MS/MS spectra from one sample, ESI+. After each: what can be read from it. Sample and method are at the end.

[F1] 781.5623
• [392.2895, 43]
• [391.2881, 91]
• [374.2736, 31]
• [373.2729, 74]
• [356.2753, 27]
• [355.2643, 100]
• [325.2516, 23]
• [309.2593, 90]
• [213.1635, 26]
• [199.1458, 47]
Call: Ion formula C48H77O8+; adduct and structure open. A better scan would help confirm this. RT 3.9 min.

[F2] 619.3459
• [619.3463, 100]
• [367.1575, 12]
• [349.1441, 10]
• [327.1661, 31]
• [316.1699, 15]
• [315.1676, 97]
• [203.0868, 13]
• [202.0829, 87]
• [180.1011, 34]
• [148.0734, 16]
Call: Likely Stercobilinogen, CCC1C(=O)NC(Cc2[nH]c(Cc3[nH]c(CC4NC(=O)C(C)C4CC)c(C)c3CCC(=O)O)c(CCC(=O)O)c2C)C1C (C33H48N4O6, [M+Na]+). RT 3.6 min.
Structure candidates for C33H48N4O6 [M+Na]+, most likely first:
  Stercobilinogen, CCC1C(=O)NC(Cc2[nH]c(Cc3[nH]c(CC4NC(=O)C(C)C4CC)c(C)c3CCC(=O)O)c(CCC(=O)O)c2C)C1C 0.72
  none of these 0.28
Assigned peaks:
  619.3463 C33H48N4NaO6+ (precursor)
  367.1575 C14H24N4NaO6+
  315.1676 C16H24N2NaO3+
  202.0829 C10H13NNaO2+
  180.1011 C10H14NO2+
  148.0734 C7H11NNaO+

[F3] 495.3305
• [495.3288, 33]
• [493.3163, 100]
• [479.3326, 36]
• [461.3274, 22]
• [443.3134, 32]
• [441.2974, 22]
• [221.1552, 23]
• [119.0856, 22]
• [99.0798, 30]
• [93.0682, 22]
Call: Ion formula probably C28H47O7+. RT 3.7 min.

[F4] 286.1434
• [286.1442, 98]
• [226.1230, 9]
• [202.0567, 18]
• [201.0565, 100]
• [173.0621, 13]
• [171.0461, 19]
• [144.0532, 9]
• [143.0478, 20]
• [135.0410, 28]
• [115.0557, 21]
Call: Ion formula C17H20NO3+; adduct and structure open. A better scan would help confirm this. RT 3.8 min.

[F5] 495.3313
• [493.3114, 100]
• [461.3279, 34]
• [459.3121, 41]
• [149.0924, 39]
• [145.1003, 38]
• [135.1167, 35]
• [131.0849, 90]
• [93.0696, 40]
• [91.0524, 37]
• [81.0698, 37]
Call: Ion formula probably C28H47O7+. RT 3.8 min.

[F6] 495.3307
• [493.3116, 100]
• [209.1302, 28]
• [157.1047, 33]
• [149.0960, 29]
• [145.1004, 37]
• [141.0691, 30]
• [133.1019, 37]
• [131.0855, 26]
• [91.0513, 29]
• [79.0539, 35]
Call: Ion formula probably C28H47O7+. RT 3.7 min.

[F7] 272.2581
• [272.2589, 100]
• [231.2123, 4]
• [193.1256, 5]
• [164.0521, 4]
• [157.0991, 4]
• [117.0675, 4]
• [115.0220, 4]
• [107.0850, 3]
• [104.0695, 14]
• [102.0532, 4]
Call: Ion C16H34NO2+, likely [M+H]+ of C16H33NO2; structure open. RT 3.7 min.

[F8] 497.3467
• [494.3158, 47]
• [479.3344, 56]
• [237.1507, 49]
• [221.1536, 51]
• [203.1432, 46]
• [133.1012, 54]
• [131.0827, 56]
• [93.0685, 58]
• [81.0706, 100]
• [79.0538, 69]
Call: Ion formula probably C28H49O7+. RT 3.8 min.

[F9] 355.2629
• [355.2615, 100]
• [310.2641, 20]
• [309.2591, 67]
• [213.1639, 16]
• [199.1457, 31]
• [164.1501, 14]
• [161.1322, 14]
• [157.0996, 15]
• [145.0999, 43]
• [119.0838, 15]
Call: Ion formula probably C24H35O2+. May be an in-source fragment. RT 3.9 min.

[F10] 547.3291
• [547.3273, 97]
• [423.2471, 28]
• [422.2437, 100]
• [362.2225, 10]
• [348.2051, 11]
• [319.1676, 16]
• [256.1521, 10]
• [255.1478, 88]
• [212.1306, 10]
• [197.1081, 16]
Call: Ion C32H43N4O4+, likely [M+H]+ of C32H42N4O4; structure open. A better scan would help confirm this. RT 3.5 min.
Assigned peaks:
  547.3273 C32H43N4O4+ (precursor)
  422.2437 C25H32N3O3+
  362.2225 C23H28N3O+
  348.2051 C22H26N3O+
  319.1676 C22H23O2+
  255.1478 C16H19N2O+
  212.1306 C14H16N2+•

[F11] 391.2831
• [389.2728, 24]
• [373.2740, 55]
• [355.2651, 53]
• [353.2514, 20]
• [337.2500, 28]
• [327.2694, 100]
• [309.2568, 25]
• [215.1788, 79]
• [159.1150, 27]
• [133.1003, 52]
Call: Ion formula C24H39O4+; adduct and structure open. A better scan would help confirm this. RT 3.6 min.

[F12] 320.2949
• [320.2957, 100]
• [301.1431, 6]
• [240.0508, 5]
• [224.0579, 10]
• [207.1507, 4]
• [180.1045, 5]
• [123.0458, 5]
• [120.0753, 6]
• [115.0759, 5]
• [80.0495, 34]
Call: Ion formula probably C21H38NO+. A better scan would help confirm this. RT 3.6 min.

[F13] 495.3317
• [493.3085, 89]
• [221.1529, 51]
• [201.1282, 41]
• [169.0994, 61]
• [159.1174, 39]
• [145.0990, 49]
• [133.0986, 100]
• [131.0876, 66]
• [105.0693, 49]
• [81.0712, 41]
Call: Ion formula probably C28H47O7+. A better scan would help confirm this. Some main peaks are unassigned, so the spectrum may be mixed. RT 3.7 min.

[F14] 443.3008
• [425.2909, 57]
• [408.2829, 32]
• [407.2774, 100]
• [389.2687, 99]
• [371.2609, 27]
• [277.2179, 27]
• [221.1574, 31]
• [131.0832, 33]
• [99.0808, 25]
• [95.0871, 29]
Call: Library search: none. No formula scored well. Mass differences fit H2O to 425.2909, 3 H2O to 389.2687. Low-mass fragments fit 99.0808 C6H11O+. RT 3.5 min.

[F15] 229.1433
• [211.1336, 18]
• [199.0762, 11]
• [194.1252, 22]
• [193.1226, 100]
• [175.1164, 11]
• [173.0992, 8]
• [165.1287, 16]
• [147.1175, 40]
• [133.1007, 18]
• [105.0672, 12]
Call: Ion formula probably C12H21O4+. A better scan would help confirm this. RT 3.5 min.

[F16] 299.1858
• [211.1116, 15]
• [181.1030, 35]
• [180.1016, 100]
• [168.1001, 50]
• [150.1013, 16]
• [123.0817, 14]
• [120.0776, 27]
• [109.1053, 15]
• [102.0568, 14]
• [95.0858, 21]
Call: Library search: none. No formula scored well. Low-mass fragments fit 95.0858 C7H11+. RT 3.6 min.

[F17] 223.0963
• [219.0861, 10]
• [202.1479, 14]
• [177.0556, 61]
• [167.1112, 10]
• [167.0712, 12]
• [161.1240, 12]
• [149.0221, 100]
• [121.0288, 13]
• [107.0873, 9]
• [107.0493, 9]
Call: [M+H]+ of C12H14O4; a weak lead is Diethyl phthalate, CCOC(=O)c1ccccc1C(=O)OCC or something close to it. Class: Benzene and substituted derivatives. RT 3.6 min.
Structure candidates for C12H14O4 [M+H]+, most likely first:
  Diethyl phthalate, CCOC(=O)c1ccccc1C(=O)OCC 0.33
  none of these 0.67
Assigned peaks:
  149.0221 C8H5O3+ (loss of C4H10O)
  121.0288 C7H5O2+
  107.0493 C7H7O+

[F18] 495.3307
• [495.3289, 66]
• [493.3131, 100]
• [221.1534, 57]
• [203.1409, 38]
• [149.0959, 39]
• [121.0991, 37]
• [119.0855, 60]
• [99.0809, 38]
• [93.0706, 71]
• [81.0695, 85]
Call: Ion formula probably C28H47O7+. RT 3.8 min.

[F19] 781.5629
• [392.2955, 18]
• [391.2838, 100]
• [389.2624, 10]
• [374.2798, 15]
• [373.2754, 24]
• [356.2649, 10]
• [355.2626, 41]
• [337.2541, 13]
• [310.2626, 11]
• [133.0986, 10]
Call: Ion formula probably C48H77O8+. A better scan would help confirm this. RT 3.7 min.
Assigned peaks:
  391.2838 C24H39O4+
  374.2798 C24H38O3+•
  355.2626 C24H35O2+

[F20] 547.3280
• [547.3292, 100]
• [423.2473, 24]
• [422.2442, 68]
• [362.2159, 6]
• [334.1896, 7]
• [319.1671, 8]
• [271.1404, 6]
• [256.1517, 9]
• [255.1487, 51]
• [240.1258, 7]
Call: Ion C32H43N4O4+, likely [M+H]+ of C32H42N4O4; structure open. Class: Tetrapyrroles and derivatives. RT 3.5 min.
Assigned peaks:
  547.3292 C32H43N4O4+ (precursor)
  334.1896 C21H24N3O+
  319.1671 C20H21N3O+•
  271.1404 C11H19N4O4+
  255.1487 C16H19N2O+
  240.1258 C15H16N2O+•

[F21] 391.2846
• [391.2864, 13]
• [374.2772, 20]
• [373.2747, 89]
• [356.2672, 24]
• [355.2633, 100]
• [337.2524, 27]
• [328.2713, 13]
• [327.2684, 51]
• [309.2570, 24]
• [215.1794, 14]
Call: [M+H]+ of C24H38O4; best candidate, uncertain: 12-Ketolithocholic acid, CC(CCC(=O)O)C1CCC2C3CCC4CC(O)CCC4(C)C3CC(=O)C12C. Class: Steroids and steroid derivatives. RT 3.7 min.
Structure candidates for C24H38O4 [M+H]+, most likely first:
  12-Ketolithocholic acid, CC(CCC(=O)O)C1CCC2C3CCC4CC(O)CCC4(C)C3CC(=O)C12C 0.59
  CC(CCC(=O)O)C1CCC2C3CCC4CCCCC4(C)C3C(=O)C(O)C12C 0.07
  3beta-Hydroxy-11-oxo-5beta-cholan-24-oic Acid, CC(CCC(=O)O)C1CCC2C3CCC4CC(O)CCC4(C)C3C(=O)CC12C 0.04
  3a,7k-chenodeoxy-cholic-acid, CC(CCC(=O)O)C1CCC2C3C(=O)CC4CC(O)CCC4(C)C3CCC12C 0.04
  7beta-Hydroxy-12-oxo-5beta-cholan-24-oic Acid, CC(CCC(=O)O)C1CCC2C3C(O)CC4CCCCC4(C)C3CC(=O)C12C 0.04
  none of these 0.22
Assigned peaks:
  391.2864 C24H39O4+ (precursor)
  355.2633 C24H35O2+ (loss of 2 H2O)
  337.2524 C24H33O+ (loss of 3 H2O)
  327.2684 C23H35O+ (loss of CH2O2 + H2O)
  309.2570 C23H33+ (loss of CH6O4)
  215.1794 C16H23+

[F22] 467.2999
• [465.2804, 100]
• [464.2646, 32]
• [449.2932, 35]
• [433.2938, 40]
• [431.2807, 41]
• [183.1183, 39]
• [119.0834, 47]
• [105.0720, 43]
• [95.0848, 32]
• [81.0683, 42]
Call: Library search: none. No formula scored well. Low-mass fragments fit 95.0848 C7H11+. RT 3.5 min.

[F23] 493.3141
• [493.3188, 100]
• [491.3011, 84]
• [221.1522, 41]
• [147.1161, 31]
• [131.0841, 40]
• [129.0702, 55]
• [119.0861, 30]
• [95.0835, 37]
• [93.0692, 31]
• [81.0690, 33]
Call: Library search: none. No formula scored well. Low-mass fragments fit 147.1161 C11H15+, 93.0692 C7H9+. RT 3.8 min.

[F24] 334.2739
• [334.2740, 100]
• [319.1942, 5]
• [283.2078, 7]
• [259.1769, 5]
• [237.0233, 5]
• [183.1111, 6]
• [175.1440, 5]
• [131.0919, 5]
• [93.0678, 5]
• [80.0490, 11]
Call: Ion formula probably C21H36NO2+. RT 3.5 min.

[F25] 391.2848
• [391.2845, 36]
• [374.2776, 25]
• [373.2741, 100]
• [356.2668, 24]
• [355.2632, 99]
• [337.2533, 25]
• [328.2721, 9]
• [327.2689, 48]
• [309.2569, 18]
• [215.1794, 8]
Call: [M+H]+ of C24H38O4; best candidate, uncertain: 12-Ketolithocholic acid, CC(CCC(=O)O)C1CCC2C3CCC4CC(O)CCC4(C)C3CC(=O)C12C. Class: Steroids and steroid derivatives. RT 3.7 min.
Structure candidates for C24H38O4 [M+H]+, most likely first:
  12-Ketolithocholic acid, CC(CCC(=O)O)C1CCC2C3CCC4CC(O)CCC4(C)C3CC(=O)C12C 0.59
  CC(CCC(=O)O)C1CCC2C3CCC4CCCCC4(C)C3C(=O)C(O)C12C 0.07
  3beta-Hydroxy-11-oxo-5beta-cholan-24-oic Acid, CC(CCC(=O)O)C1CCC2C3CCC4CC(O)CCC4(C)C3C(=O)CC12C 0.04
  3a,7k-chenodeoxy-cholic-acid, CC(CCC(=O)O)C1CCC2C3C(=O)CC4CC(O)CCC4(C)C3CCC12C 0.04
  7beta-Hydroxy-12-oxo-5beta-cholan-24-oic Acid, CC(CCC(=O)O)C1CCC2C3C(O)CC4CCCCC4(C)C3CC(=O)C12C 0.04
  none of these 0.22
Assigned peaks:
  391.2845 C24H39O4+ (precursor)
  373.2741 C24H37O3+ (loss of H2O)
  355.2632 C24H35O2+ (loss of 2 H2O)
  309.2569 C23H33+ (loss of CH6O4)
  215.1794 C16H23+

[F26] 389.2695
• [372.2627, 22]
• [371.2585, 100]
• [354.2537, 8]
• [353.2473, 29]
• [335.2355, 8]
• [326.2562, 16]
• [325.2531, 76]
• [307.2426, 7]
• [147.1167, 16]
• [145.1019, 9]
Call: [M+H]+ of C24H36O4; a weak lead is 3,12-Diketocholanic acid, CC(CCC(=O)O)C1CCC2C3CCC4CC(=O)CCC4(C)C3CC(=O)C12C or something close to it. Class: Steroids and steroid derivatives. RT 3.9 min.
Structure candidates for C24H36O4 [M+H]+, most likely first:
  3,12-Diketocholanic acid, CC(CCC(=O)O)C1CCC2C3CCC4CC(=O)CCC4(C)C3CC(=O)C12C 0.32
  7,12-Dioxo-5beta-cholan-24-oic acid, CC(CCC(=O)O)C1CCC2C3C(=O)CC4CCCCC4(C)C3CC(=O)C12C 0.05
  none of these 0.63
Assigned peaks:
  371.2585 C24H35O3+ (loss of H2O)
  353.2473 C24H33O2+ (loss of 2 H2O)
  335.2355 C24H31O+ (loss of 3 H2O)
  147.1167 C11H15+

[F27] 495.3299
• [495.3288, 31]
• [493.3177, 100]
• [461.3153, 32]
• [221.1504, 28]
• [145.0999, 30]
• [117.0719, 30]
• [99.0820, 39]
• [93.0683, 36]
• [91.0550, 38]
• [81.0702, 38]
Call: Ion formula probably C28H47O7+. RT 3.7 min.

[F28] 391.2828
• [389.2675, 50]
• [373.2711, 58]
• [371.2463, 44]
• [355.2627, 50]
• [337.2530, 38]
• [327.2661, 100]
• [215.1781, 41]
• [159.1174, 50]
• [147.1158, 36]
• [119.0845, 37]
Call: Ion formula C24H39O4+; adduct and structure open. RT 3.6 min.

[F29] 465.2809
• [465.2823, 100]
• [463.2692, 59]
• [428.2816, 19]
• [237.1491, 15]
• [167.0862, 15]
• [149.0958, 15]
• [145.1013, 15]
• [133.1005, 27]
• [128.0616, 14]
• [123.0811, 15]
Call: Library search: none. No formula scored well. Low-mass fragments fit 149.0958 C10H13O+, 145.1013 C11H13+, 133.1005 C10H13+. RT 3.4 min.

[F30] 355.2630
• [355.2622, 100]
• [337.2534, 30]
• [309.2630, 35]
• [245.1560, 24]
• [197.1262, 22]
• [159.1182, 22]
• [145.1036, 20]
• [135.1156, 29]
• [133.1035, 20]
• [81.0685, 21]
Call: Ion formula C24H35O2+; adduct and structure open. A better scan would help confirm this. Some main peaks are unassigned, so the spectrum may be mixed. RT 3.7 min.

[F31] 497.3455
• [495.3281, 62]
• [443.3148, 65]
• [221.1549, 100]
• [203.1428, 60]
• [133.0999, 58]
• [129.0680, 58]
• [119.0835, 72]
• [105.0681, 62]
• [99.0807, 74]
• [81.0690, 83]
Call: Ion formula probably C28H49O7+. RT 3.8 min.

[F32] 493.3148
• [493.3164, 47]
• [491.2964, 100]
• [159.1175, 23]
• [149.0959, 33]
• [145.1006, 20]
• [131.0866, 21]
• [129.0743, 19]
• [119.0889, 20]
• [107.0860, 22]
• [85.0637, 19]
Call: Ion formula probably C28H45O7+. RT 3.7 min.

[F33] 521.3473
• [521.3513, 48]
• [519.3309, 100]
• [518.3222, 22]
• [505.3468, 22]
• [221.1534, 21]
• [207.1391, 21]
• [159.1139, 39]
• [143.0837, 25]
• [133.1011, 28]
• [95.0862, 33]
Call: Ion formula probably C30H49O7+. RT 3.7 min.

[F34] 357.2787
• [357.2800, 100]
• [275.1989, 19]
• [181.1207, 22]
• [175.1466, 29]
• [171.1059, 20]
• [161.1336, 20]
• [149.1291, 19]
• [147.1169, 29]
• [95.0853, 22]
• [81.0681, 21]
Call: Ion formula C24H37O2+; adduct and structure open. RT 3.6 min.

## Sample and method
Species: Homo sapiens
MS platform: maXis
Study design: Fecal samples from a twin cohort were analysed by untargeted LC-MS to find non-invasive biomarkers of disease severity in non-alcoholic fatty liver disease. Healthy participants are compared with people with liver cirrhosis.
This injection: material: feces; clinical group: liver cirrhosis; extract: methanol-water (1:1); method: reverse phase C18, ESI positive, maXis II
Data set: twin study
MassIVE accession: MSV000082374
